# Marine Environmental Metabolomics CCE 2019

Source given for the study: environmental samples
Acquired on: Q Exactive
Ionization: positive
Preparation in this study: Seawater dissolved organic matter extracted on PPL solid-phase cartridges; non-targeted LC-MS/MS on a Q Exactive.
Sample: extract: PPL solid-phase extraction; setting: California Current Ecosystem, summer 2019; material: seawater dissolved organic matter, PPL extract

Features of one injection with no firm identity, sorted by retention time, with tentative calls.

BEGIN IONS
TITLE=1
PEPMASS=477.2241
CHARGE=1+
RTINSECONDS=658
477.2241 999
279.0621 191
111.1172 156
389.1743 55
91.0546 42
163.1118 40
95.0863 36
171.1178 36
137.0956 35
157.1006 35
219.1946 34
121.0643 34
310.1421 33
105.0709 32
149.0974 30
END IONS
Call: Best ion formula, uncertain: C27H34NaO6+. Estimated probability 0.74.
Peak formulas, by exact mass: 91.0546 = C7H7+; 95.0863 = C7H11+; 105.0709 = C8H9+; 111.1172 = C8H15+; 121.0643 = C8H9O+; 137.0956 = C9H13O+; 149.0974 = C10H13O+; 163.1118 = C11H15O+; 171.1178 = C13H15+; 310.1421 = C16H22O6+•; 477.2241 = precursor

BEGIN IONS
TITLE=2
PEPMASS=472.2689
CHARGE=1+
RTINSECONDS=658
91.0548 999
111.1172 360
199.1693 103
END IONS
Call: [M+NH4]+ of C27H34O6; a weak lead is CC(C)C(=O)OCC(C)(C)C(OC(=O)c1ccccc1C(=O)OCc1ccccc1)C(C)C or something close to it. Estimated probability 0.55.
Possible structures for C27H34O6 [M+NH4]+ (probability): 0.55 CC(C)C(=O)OCC(C)(C)C(OC(=O)c1ccccc1C(=O)OCc1ccccc1)C(C)C; 0.03 CCC(OC(=O)c1ccccc1C(=O)OCc1ccccc1)C(C)C(C)(C)OC(=O)C(C)C; 0.42 something else
Peak formulas, by exact mass: 91.0548 = C7H7+; 111.1172 = C8H15+; 199.1693 = C12H23O2+

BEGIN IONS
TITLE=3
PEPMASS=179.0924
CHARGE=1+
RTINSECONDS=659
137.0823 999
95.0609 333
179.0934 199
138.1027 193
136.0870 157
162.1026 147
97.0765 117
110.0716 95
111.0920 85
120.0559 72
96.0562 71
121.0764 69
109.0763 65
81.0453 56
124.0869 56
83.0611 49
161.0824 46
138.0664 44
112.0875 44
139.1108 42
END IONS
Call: Likely formula C8H10N4O ([M+H]+, ion C8H11N4O+). Estimated probability 0.81.
Peak formulas, by exact mass: 81.0453 = C4H5N2+ loss of C4H6N2O; 83.0611 = C4H7N2+ loss of C4H4N2O; 95.0609 = C5H7N2+ loss of C3H4N2O; 96.0562 = C4H6N3+ loss of C4H5NO; 97.0765 = C5H9N2+ loss of C3H2N2O; 109.0763 = C6H9N2+ loss of C2H2N2O; 110.0716 = C5H8N3+ loss of C3H3NO; 111.0920 = C6H11N2+ loss of C2N2O; 112.0875 = C5H10N3+ loss of C3HNO; 120.0559 = C6H6N3+ loss of C2H5NO; 121.0764 = C7H9N2+ loss of CH2N2O; 124.0869 = C6H10N3+ loss of C2HNO; 136.0870 = C7H10N3+ loss of HNCO; 137.0823 = C6H9N4+ loss of C2H2O; 138.0664 = C6H8N3O+ loss of C2H3N; 161.0824 = C8H9N4+ loss of H2O; 179.0934 = precursor
